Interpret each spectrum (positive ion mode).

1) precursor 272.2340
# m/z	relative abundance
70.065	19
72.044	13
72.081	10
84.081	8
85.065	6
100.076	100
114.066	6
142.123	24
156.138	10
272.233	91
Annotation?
Likely formula C14H29N3O2 ([M+H]+, ion C14H30N3O2+). (p = 0.79). tR 3.3 min.
Candidates for C14H29N3O2 [M+H]+, with the chance of each: CCCCC(=O)NCCCCNCCCNC(C)=O (in silico), p=16%; CCCCC(=O)NCCCNCCCCNC(C)=O (in silico), p=5%; other, p=79%
Annotated peaks: 70.065 C4H8N+; 72.044 C3H6NO+; 72.081 C4H10N+; 84.081 C5H10N+ (C9H20N2O2 lost); 85.065 C5H9O+ (C9H21N3O lost); 100.076 C5H10NO+ (C9H20N2O lost); 114.066 C4H8N3O+ (C10H22O lost); 142.123 C8H16NO+ (C6H14N2O lost); 156.138 C9H18NO+ (C5H12N2O lost); 272.233 C14H30N3O2+ (precursor)

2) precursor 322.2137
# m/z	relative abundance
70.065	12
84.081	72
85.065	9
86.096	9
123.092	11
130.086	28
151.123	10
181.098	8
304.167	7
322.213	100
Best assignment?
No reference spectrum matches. Tentative formulas, best first: C17H28N3O3+ 0.12. Low-mass fragments fit 151.123 C9H15N2+, 130.086 C6H12NO2+, 123.092 C7H11N2+, 86.096 C5H12N+, 85.065 C5H9O+, 84.081 C5H10N+, 70.065 C4H8N+. Often a marker: 84.081 (lysine or pipecolate immonium), 70.065 (proline immonium); isomers are possible. tR 3.5 min.

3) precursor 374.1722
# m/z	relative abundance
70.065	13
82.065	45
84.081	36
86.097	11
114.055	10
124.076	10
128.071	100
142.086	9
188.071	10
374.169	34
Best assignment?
Ion formula probably C19H24N3O5+. (p = 0.76). tR 3.7 min.
Annotated peaks: 70.065 C4H8N+; 82.065 C5H8N+; 84.081 C5H10N+; 86.097 C5H12N+; 114.055 C5H8NO2+; 124.076 C7H10NO+; 128.071 C6H10NO2+; 142.086 C7H12NO2+; 188.071 C11H10NO2+ (C8H14N2O3 lost); 374.169 C19H24N3O5+ (precursor)

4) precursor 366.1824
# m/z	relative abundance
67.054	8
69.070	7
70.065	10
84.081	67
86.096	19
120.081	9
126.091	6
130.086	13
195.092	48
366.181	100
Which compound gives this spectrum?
Likely formula C21H23N3O3 ([M+H]+, ion C21H24N3O3+). (p = 0.83). tR 3.9 min.
Candidates for C21H23N3O3 [M+H]+, with the chance of each: CC(=O)NC(CCCCNc1c2ccccc2nc2ccccc12)C(=O)O (in silico), p=20%; other, p=80%
Annotated peaks: 67.054 C5H7+; 69.070 C5H9+; 70.065 C4H8N+; 84.081 C5H10N+; 86.096 C5H12N+; 120.081 C8H10N+; 126.091 C7H12NO+; 130.086 C6H12NO2+; 195.092 C13H11N2+ (C8H13NO3 lost); 366.181 C21H24N3O3+ (precursor)

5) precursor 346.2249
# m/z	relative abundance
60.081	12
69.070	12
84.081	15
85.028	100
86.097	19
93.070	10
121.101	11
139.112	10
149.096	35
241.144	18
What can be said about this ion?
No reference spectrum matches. No confident formula. Low-mass fragments fit 139.112 C9H15O+, 121.101 C9H13+, 93.070 C7H9+, 86.097 C5H12N+, 85.028 C4H5O2+, 84.081 C5H10N+, 69.070 C5H9+, 60.081 C3H10N+. Often a marker: 86.097 (leucine or isoleucine immonium), 85.028 (the acylcarnitine marker); isomers are possible. tR 4.2 min.

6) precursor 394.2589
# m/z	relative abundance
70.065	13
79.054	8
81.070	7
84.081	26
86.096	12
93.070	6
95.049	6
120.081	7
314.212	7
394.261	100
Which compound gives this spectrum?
Ion formula probably C22H36NO5+. (p = 0.75). tR 4.5 min.
Annotated peaks: 70.065 C4H8N+; 79.054 C6H7+; 81.070 C6H9+; 84.081 C5H10N+; 86.096 C5H12N+; 93.070 C7H9+; 95.049 C6H7O+; 120.081 C8H10N+; 314.212 C20H28NO2+ (C2H8O3 lost); 394.261 C22H36NO5+ (precursor)

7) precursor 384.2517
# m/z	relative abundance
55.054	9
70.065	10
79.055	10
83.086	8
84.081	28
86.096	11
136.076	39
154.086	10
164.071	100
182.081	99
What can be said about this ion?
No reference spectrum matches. No confident formula. Low-mass fragments fit 136.076 C8H10NO+, 86.096 C5H12N+, 84.081 C5H10N+, 83.086 C6H11+, 79.055 C6H7+, 70.065 C4H8N+, 55.054 C4H7+. Often a marker: 136.076 (tyrosine immonium), 84.081 (lysine or pipecolate immonium); isomers are possible. tR 4.6 min.

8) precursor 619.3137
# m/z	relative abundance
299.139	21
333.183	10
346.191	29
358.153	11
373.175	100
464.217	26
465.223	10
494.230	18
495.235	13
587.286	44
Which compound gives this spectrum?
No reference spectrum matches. No confident formula. Mass differences fit CH4O to 587.286. tR 4.7 min.

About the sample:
Source: Mus musculus
MS platform: Q Exactive
Study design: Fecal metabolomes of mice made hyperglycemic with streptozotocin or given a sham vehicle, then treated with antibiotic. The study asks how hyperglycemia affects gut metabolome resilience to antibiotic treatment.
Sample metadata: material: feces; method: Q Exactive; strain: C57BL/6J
Data set: Hyperglycemic Gut Antibiotic Resilience
MassIVE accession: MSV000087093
